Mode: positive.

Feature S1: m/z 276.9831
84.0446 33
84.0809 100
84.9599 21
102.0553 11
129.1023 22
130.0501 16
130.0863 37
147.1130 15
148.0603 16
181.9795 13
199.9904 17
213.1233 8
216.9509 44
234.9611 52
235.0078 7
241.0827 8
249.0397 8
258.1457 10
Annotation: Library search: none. No confident formula. Eluted at 19 s.

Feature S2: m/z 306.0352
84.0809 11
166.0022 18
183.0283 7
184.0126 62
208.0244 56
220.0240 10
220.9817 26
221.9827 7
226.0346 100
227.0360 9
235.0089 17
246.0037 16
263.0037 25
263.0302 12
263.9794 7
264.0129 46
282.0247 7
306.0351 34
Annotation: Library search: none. No confident formula. Neutral losses: HNCO to 263.0302. Small ions: 84.0809 C5H10N+. Eluted at 18 s.

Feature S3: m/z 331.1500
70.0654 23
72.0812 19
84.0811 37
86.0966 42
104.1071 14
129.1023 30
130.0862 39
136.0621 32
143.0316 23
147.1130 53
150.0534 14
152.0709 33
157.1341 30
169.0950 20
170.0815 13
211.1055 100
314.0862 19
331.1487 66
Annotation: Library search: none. Ranked ion formulas (unconfirmed): C14H23N2O7+ (score 0.76, explains 74%). Top candidate: [M+H]+ of C14H22N2O7. If C14H23N2O7+: fragment formulas: 170.0815 C8H12NO3+, 157.1341 C8H17N2O+, 152.0709 C8H10NO2+, 147.1130 C6H15N2O2+, 130.0862 C6H12NO2+, 129.1023 C6H13N2O+, 104.1071 C5H14NO+, 86.0966 C5H12N+, 84.0811 C5H10N+, 72.0812 C4H10N+, 70.0654 C4H8N+. Eluted at 15 s.

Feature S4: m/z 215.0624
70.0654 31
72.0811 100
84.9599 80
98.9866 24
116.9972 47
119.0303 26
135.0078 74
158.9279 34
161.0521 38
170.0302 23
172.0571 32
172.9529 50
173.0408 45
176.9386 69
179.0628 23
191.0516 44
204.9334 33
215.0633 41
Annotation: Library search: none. No confident formula. Neutral losses: HNCO to 172.0571. Eluted at 20 s.

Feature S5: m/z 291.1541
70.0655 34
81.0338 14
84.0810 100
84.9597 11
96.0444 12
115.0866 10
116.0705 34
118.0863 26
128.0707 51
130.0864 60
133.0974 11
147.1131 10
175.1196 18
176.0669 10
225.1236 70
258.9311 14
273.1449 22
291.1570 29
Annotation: Ion formula probably C12H23N2O6+. (p = 0.83). Eluted at 13 s.
Peak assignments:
  291.1570 precursor
  273.1449 C12H21N2O5+ (H2O lost)
  225.1236 C11H17N2O3+ (CH6O3 lost)
  147.1131 C6H15N2O2+ (C6H8O4 lost)
  133.0974 C5H13N2O2+ (C7H10O4 lost)
  130.0864 C6H12NO2+ (C6H11NO4 lost)
  128.0707 C6H10NO2+ (C6H13NO4 lost)
  118.0863 C5H12NO2+ (C7H11NO4 lost)
  116.0705 C5H10NO2+ (C7H13NO4 lost)
  115.0866 C5H11N2O+ (C7H12O5 lost)
  96.0444 C5H6NO+ (C7H17NO5 lost)
  84.0810 C5H10N+
  81.0338 C5H5O+
  70.0655 C4H8N+

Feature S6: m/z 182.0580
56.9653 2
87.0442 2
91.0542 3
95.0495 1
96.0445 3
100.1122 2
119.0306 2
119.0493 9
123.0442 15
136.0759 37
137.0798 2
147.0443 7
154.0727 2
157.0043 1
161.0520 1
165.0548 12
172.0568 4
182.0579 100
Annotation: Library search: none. No confident formula. Small ions: 123.0442 C7H7O2+, 96.0445 C5H6NO+, 91.0542 C7H7+. Eluted at 16 s.

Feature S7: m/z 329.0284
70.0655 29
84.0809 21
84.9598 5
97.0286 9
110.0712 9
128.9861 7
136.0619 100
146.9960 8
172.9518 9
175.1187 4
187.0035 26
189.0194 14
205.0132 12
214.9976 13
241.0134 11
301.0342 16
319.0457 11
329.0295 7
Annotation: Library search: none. No confident formula. Neutral losses: CO to 301.0342. Small ions: 110.0712 C5H8N3+, 97.0286 C5H5O2+, 84.0809 C5H10N+, 70.0655 C4H8N+. Eluted at 21 s.

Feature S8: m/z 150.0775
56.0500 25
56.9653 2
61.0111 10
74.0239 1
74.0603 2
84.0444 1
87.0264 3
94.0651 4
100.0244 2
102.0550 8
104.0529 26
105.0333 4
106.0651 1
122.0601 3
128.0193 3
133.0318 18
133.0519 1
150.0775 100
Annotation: Ion formula probably C6H8N5+. Eluted at 20 s.

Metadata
Organism: Mus musculus
Instrument: Q Exactive
Extract: methanol-water (1:1)
Method: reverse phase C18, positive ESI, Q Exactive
Project: ABX 3D Mouse Plates 1-16
Accession: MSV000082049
